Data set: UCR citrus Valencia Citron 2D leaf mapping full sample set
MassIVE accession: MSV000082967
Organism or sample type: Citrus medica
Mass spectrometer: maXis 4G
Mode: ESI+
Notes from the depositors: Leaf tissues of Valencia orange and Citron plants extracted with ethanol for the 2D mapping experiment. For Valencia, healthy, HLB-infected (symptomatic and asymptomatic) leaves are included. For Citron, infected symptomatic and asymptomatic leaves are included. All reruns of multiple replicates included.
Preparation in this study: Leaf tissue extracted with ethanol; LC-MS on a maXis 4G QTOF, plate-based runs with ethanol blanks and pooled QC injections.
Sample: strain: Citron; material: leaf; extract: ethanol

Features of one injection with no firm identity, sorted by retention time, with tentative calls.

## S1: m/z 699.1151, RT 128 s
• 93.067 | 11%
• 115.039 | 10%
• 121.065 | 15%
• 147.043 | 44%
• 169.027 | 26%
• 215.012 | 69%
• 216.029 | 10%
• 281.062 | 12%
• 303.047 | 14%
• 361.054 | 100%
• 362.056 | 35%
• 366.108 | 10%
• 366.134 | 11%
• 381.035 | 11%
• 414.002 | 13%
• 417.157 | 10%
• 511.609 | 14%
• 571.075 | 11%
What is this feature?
Best ion formula, uncertain: C30H28NaO18+. This ion alone may not settle the call.
Peaks: m/z 571.075 C26H19O15+ | m/z 281.062 C11H14NaO7+ | m/z 147.043 C9H7O2+ | m/z 121.065 C8H9O+ | m/z 115.039 C5H7O3+

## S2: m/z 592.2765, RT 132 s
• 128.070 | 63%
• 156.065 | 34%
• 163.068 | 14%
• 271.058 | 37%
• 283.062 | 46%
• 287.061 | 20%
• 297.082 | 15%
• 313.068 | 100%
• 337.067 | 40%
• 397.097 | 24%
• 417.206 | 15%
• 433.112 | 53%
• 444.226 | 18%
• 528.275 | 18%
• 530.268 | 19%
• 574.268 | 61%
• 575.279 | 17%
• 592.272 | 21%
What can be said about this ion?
Mass differences fit H2O to 574.268. No confident formula. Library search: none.

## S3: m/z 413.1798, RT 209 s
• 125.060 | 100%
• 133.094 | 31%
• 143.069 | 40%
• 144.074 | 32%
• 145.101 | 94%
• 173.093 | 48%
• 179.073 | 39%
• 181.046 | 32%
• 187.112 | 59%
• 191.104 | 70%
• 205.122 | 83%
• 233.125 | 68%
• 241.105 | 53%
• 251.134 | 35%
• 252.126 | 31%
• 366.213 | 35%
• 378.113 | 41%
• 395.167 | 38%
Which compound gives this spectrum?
Mass differences fit H2O to 395.167. No confident formula. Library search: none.

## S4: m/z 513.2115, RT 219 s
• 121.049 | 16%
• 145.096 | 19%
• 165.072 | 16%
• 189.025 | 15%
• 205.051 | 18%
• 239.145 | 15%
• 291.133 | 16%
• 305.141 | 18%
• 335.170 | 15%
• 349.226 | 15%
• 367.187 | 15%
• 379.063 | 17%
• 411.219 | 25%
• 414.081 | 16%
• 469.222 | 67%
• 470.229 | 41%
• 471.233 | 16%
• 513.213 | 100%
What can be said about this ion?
Mass differences fit CO2 to 469.222. No confident formula. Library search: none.

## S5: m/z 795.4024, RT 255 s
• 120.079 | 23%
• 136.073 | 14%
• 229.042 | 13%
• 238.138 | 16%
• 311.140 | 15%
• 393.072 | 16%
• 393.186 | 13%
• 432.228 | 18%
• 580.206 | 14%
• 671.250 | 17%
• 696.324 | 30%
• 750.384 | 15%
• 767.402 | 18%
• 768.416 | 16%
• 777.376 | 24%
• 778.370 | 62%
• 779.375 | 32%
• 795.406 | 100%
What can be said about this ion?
Mass differences fit NH3 to 778.370, CO to 767.402, CH3NO to 750.384. No confident formula. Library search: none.

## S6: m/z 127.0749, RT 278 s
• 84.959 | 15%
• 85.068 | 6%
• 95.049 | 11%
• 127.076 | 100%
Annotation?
C7H11O2+; most likely C7H10O2 as [M+H]+. No structure assigned.

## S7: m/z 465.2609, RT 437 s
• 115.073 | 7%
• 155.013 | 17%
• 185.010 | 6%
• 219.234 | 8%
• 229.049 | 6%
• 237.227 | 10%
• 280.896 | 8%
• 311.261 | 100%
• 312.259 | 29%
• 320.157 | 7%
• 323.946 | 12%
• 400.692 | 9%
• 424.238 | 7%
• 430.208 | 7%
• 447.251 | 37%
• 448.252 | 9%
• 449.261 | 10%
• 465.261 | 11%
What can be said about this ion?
Mass differences fit H2O to 447.251. Ranked ion formulas (unconfirmed): C24H37N2O7+ (52% of fragment height). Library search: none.

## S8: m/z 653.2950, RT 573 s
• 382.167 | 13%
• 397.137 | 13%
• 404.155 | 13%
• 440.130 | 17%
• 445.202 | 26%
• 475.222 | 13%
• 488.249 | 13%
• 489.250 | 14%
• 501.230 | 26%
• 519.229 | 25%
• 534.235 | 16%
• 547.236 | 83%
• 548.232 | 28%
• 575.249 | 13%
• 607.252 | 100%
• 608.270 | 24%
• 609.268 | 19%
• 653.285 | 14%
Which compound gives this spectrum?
Best ion formula, uncertain: C37H41N4O7+. This scan alone may not settle the call.
Peaks: m/z 609.268 C35H37N4O6+ | m/z 608.270 C36H38N3O6+ | m/z 607.252 C35H35N4O6+ | m/z 575.249 C31H35N4O7+ | m/z 547.236 C33H31N4O4+ | m/z 534.235 C33H32N3O4+ | m/z 397.137 C21H21N2O6+
